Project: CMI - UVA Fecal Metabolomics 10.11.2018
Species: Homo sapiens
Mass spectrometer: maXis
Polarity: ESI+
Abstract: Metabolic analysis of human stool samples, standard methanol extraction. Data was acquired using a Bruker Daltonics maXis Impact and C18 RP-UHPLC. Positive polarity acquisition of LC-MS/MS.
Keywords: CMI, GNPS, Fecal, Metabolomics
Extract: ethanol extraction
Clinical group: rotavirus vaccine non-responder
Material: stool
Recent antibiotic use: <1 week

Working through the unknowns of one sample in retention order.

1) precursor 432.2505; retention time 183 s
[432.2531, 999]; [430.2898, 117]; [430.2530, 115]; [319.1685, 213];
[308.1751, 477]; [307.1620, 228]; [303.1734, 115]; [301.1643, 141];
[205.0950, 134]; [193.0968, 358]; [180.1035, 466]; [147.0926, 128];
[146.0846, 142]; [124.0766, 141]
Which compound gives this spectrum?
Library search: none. No formula scored well. Fragments with one fitting formula: 147.0926 C9H11N2+.

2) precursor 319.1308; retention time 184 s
[304.1226, 184]; [301.1556, 290]; [274.1107, 431] C15H16NO4+ (loss of CH3NO); [273.1627, 295];
[258.1159, 160] C15H16NO3+ (loss of CH3NO2); [194.0827, 533] C10H12NO3+; [190.0878, 148] C11H12NO2+; [176.0728, 168] C10H10NO2+;
[166.0880, 625] C9H12NO2+; [148.0770, 999] C9H10NO+; [136.0777, 136]; [134.0600, 216] C8H8NO+;
[132.0840, 139]; [106.0657, 136] C7H8N+
Best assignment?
Ion formula probably C16H19N2O5+.

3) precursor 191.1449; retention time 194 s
[191.1439, 93] C13H19O+ precursor; [174.1391, 63]; [173.1274, 133]; [173.0578, 94];
[168.0749, 72]; [147.1117, 108]; [145.0992, 62]; [137.0968, 118] C9H13O+ (loss of C4H6);
[134.1056, 81]; [133.1019, 999] C10H13+ (loss of C3H6O); [121.1014, 74] C9H13+ (loss of C4H6O); [111.0412, 62];
[109.1023, 99] C8H13+ (loss of C5H6O); [107.0859, 215] C8H11+ (loss of C5H8O)
What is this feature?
Ion C13H19O+, likely [M+H]+ of C13H18O; structure open.
Structure candidates for C13H18O [M+H]+, most likely first: 3-(4-Isopropylphenyl)isobutyraldehyde, CC(C=O)Cc1ccc(C(C)C)cc1: 0.07; Megastigmatrienone, C=CC=CC1C(C)=CC(=O)CC1(C)C: 0.05; 4-(2,4,4-trimethylcyclohexa-1,5-dien-1-yl)but-3-en-2-one, CC(=O)C=CC1=C(C)CC(C)(C)C=C1: 0.05; none of these: 0.83

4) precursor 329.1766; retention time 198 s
[209.1202, 86]; [192.1486, 92]; [172.1331, 183]; [162.0968, 106];
[149.0618, 999] C9H9O2+; [137.0979, 83] C9H13O+; [130.0890, 92]; [109.0645, 90] C7H9O+;
[107.0865, 121] C8H11+; [105.0325, 268]; [91.0544, 121] C7H7+; [85.0292, 183] C4H5O2+;
[81.0328, 84]; [79.0538, 82] C6H7+
Which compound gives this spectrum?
Ion C20H25O4+, likely [M+H]+ of C20H24O4; structure open.

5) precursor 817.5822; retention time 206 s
[407.2799, 76] C24H39O5+; [391.2843, 133] C24H39O4+; [389.2658, 56]; [374.2754, 87];
[373.2775, 558] C24H37O3+; [356.2690, 275]; [355.2650, 999] C24H35O2+; [215.1839, 44];
[211.1506, 45] C16H19+; [207.1421, 50]; [181.1255, 42]; [175.1511, 43];
[159.1169, 75] C12H15+; [133.1017, 51] C10H13+
Which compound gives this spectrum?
Ion formula probably C48H81O10+.
Structure candidates for C24H40O5 [2M+H]+, most likely first: cholic acid, CC(CCC(=O)O)C1CCC2C3C(O)CC4CC(O)CCC4(C)C3CC(O)C12C: 0.30; none of these: 0.70

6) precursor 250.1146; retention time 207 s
[250.1136, 494] C11H16N5S+ precursor; [231.1208, 47]; [231.0521, 96]; [204.0581, 49];
[194.0539, 99]; [184.0571, 47]; [183.0582, 54]; [182.0507, 999] C6H8N5S+ (loss of C5H8);
[174.0763, 40]; [165.0251, 122] C6H5N4S+ (loss of C5H11N); [134.0470, 276] C5H4N5+; [105.0732, 67] C5H13S+;
[105.0343, 105]; [93.0691, 42]
What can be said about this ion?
Ion C11H16N5S+, likely [M+H]+ of C11H15N5S; structure open. A better scan would help confirm this.
Structure candidates for C11H15N5S [M+H]+, most likely first: N-(3-methylbut-2-enyl)-2-methylsulfanyl-7H-purin-6-amine, CSc1nc(NCC=C(C)C)c2[nH]cnc2n1: 0.28; none of these: 0.72

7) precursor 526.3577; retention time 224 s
[526.3569, 263] C29H52NO5S+ precursor; [509.3438, 300]; [508.3487, 999] C29H50NO4S+ (loss of H2O); [491.3344, 274];
[490.3376, 450] C29H48NO3S+ (loss of 2 H2O); [351.3038, 221]; [303.1772, 268]; [201.1682, 235] C12H25S+;
[187.1506, 212] C14H19+; [185.1297, 262]; [180.1025, 260] C10H14NO2+; [143.0879, 209];
[121.1027, 214] C9H13+; [119.0864, 215] C9H11+
Best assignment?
Tentatively CSCCC(NCCCC(C)C1CCC2C3C(O)CC4CC(O)CCC4(C)C3CC(O)C12C)C(=O)O or a related isomer (C29H51NO5S, [M+H]+).
Structure candidates for C29H51NO5S [M+H]+, most likely first: CSCCC(NCCCC(C)C1CCC2C3C(O)CC4CC(O)CCC4(C)C3CC(O)C12C)C(=O)O: 0.20; none of these: 0.80

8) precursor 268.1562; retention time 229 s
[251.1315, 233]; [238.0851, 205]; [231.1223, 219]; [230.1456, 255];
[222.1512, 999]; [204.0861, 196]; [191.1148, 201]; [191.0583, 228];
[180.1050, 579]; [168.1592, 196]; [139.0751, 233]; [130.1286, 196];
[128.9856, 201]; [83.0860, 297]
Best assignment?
Ion C14H22NO4+, likely [M+H]+ of C14H21NO4; structure open. Some main peaks are unassigned, so the spectrum may be mixed.

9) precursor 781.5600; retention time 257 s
[392.2906, 206]; [391.2872, 998] C24H39O4+; [374.2788, 340]; [373.2771, 999] C24H37O3+;
[356.2692, 185]; [355.2660, 782] C24H35O2+; [338.2574, 98]; [337.2524, 379];
[319.2455, 67] C24H31+; [227.1488, 89]; [213.1684, 79]; [161.1322, 86];
[147.1191, 71]; [133.0998, 75]
What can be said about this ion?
Ion formula C48H77O8+; adduct and structure open. A better scan would help confirm this.

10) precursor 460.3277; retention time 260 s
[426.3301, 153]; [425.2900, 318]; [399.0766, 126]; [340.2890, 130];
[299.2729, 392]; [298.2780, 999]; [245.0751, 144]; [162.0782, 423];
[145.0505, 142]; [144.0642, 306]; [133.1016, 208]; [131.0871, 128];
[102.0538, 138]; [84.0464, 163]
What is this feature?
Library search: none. No formula scored well. Mass differences fit H2O + NH3 to 425.2900. Fragments with one fitting formula: 133.1016 C10H13+, 131.0871 C10H11+.

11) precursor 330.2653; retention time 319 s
[312.2570, 441] C18H34NO3+ (loss of H2O); [271.2332, 78]; [237.2234, 74] C16H29O+ (loss of C2H7NO3); [219.2055, 76];
[150.1381, 66]; [150.0673, 71]; [149.0604, 855] C9H9O2+; [121.1020, 64] C9H13+;
[109.1011, 67] C8H13+; [105.0342, 357] C7H5O+; [97.1021, 90] C7H13+; [93.0704, 64] C7H9+;
[83.0856, 105] C6H11+; [76.0396, 999] C2H6NO2+
What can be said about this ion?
Tentatively 3-hydroxyhexadecanoyl glycine, CCCCCCCCCCCCCC(O)CC(=O)NCC(=O)O or a related isomer (C18H35NO4, [M+H]+).
Structure candidates for C18H35NO4 [M+H]+, most likely first: 3-hydroxyhexadecanoyl glycine, CCCCCCCCCCCCCC(O)CC(=O)NCC(=O)O: 0.55; none of these: 0.45

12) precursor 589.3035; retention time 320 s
[465.2282, 75] C28H33O6+; [464.2202, 102] C26H30N3O5+; [303.1730, 398] C17H23N2O3+; [301.1591, 126];
[300.1432, 310]; [299.1419, 999] C17H19N2O3+; [271.1448, 106] C16H19N2O2+; [270.0976, 88];
[239.1184, 73] C15H15N2O+; [225.1047, 118] C14H13N2O+; [211.1242, 91] C14H15N2+; [197.1069, 77];
[180.1027, 429] C10H14NO2+; [124.0776, 94] C7H10NO+
What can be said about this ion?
Tentatively C=CC1=C(C)C(Cc2[nH]c(Cc3[nH]c(C=C4NC(=O)C(C)=C4CC)c(C)c3CCC(=O)O)c(CCC(=O)O)c2C)NC1=O or a related isomer (C33H40N4O6, [M+H]+). Likely class: Tetrapyrroles and derivatives.

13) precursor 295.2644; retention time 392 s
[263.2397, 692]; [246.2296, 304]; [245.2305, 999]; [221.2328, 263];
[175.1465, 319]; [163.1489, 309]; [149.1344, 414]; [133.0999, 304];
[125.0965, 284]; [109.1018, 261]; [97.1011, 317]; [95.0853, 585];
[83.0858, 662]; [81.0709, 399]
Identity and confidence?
Ion formula C19H35O2+; adduct and structure open.

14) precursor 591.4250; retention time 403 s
[591.4250, 60] C35H59O7+ precursor; [589.4316, 336]; [430.3783, 49]; [429.3864, 85];
[413.3701, 82]; [412.3688, 251]; [411.3632, 999] C29H47O+; [317.1830, 60];
[157.1007, 52]; [143.0914, 43]; [121.1008, 93]; [119.0866, 49] C9H11+;
[85.1026, 98] C6H13+; [81.0697, 113] C6H9+
Identity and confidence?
Ion formula probably C35H59O7+. A better scan would help confirm this.

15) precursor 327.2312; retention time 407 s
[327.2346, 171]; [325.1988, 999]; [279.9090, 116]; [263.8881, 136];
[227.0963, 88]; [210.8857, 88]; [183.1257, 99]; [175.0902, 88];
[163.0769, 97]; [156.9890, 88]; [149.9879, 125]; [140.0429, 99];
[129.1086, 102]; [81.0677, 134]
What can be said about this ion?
Ion formula C20H32NaO2+; adduct and structure open. This ion alone may not settle the call. Some main peaks are unassigned, so the spectrum may be mixed.

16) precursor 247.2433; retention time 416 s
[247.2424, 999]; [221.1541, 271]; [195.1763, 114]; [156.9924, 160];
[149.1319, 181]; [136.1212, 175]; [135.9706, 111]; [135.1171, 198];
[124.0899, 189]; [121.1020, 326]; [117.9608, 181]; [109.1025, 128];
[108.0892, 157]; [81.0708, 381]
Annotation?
Ion formula C18H31+; adduct and structure open.

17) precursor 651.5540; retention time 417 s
[338.2768, 175]; [338.1111, 111]; [337.2733, 999] C19H38NaO3+; [337.1082, 376]
Identity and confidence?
Ion formula probably C38H76NaO6+. A better scan would help confirm this.

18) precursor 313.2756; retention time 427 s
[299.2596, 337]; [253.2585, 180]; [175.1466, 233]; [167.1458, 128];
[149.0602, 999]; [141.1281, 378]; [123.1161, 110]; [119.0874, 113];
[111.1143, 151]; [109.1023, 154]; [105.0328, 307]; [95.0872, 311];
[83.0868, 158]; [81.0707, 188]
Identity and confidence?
Ion formula probably C19H37O3+.

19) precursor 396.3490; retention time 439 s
[394.3012, 119]; [354.1917, 134]; [309.1999, 134]; [193.0528, 124];
[192.0579, 105]; [163.1417, 110]; [132.1038, 999] C6H14NO2+; [128.0608, 102];
[115.9656, 117]; [97.0642, 361]; [95.0859, 149] C7H11+; [86.0975, 989] C5H12N+;
[83.0858, 183] C6H11+; [81.0698, 144] C6H9+
What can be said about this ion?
Tentatively the lipid FA 18:1 amide of leucine (C24H45NO3, [M+H]+).

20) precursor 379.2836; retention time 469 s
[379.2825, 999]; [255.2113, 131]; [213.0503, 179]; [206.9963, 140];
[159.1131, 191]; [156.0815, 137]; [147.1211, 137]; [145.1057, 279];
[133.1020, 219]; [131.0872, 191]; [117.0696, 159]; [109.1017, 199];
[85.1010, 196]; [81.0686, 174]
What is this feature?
Ion formula probably C21H40NaO4+. A better scan would help confirm this.

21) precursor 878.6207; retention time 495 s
[861.6152, 153]; [860.6082, 290]; [698.5570, 56] C40H76NO8+; [538.5098, 48];
[537.5097, 391]; [536.5051, 999] C34H66NO3+; [519.4971, 125]; [518.4942, 199] C34H64NO2+;
[282.2797, 138] C18H36NO+; [265.2718, 220]; [264.2701, 982] C18H34N+; [252.2696, 261] C17H34N+
Best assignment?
Tentatively the lipid Hex2Cer 34:1;O3 (C46H87NO14, [M+H]+).

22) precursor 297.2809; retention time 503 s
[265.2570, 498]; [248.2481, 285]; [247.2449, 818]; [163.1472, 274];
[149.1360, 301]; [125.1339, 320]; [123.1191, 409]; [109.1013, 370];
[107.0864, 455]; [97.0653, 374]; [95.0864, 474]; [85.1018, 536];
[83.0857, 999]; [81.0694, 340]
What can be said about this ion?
Ion formula C19H37O2+; adduct and structure open.

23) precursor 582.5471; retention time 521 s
[565.5408, 77]; [564.5344, 277]; [547.5313, 111]; [528.5152, 123] C36H66NO+ (loss of 3 H2O);
[297.2813, 155] C19H37O2+; [282.2839, 125]; [265.2546, 301] C18H33O+; [264.2711, 999] C18H34N+;
[264.2353, 92] C17H30NO+; [252.2657, 158]; [149.1341, 88] C11H17+; [109.1015, 113] C8H13+;
[107.0864, 116] C8H11+; [93.0703, 77] C7H9+
Best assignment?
Likely the lipid Cer 36:1;O3 (C36H71NO4, [M+H]+).

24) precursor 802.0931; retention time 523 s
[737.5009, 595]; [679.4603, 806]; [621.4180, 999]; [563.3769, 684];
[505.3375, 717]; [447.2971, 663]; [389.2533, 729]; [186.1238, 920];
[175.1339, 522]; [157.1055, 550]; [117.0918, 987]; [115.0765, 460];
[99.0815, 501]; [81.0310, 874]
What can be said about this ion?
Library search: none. No formula scored well. Fragments with one fitting formula: 115.0765 C6H11O2+, 99.0815 C6H11O+.

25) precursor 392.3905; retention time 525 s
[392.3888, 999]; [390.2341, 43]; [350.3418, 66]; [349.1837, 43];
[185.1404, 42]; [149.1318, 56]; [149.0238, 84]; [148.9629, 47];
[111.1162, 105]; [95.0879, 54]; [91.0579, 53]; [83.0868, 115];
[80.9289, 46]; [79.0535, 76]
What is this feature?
Ion formula probably C26H50NO+.

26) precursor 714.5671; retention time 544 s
[416.3230, 115]; [415.3058, 223]; [414.3026, 999] C26H40NO3+; [321.2589, 96] C24H33+;
[203.1705, 73]; [201.1655, 185] C15H21+; [197.1319, 84]; [175.1501, 141] C13H19+;
[161.1371, 170]; [158.0819, 102] C7H12NO3+; [147.1158, 84]; [131.0882, 112];
[119.0841, 94]; [107.0839, 78]
What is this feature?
Ion C44H76NO6+, likely [M+H]+ of C44H75NO6; structure open. A better scan would help confirm this.

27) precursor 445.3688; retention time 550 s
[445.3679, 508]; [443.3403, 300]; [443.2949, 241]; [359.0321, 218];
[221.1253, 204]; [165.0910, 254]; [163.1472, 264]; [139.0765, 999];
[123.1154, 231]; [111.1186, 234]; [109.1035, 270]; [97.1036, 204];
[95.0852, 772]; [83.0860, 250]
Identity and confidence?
Ion formula C29H49O3+; adduct and structure open. A better scan would help confirm this.

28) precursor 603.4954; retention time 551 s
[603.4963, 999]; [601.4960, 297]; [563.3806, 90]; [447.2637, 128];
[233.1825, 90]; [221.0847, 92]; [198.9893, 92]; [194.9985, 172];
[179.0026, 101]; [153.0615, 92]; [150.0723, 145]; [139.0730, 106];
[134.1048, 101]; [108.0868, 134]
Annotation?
Ion formula probably C36H68NaO5+. This ion alone may not settle the call.

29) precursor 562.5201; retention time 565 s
[560.3819, 40]; [545.5287, 57]; [544.5089, 126] C36H66NO2+ (loss of H2O); [526.4999, 64] C36H64NO+ (loss of 2 H2O);
[282.2775, 149]; [266.2853, 51] C18H36N+; [265.2729, 121]; [264.2698, 999] C18H34N+;
[262.2550, 77] C18H32N+; [252.2715, 50] C17H34N+
Identity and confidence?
Tentatively the lipid Cer 36:3;O2 (C36H67NO3, [M+H]+).
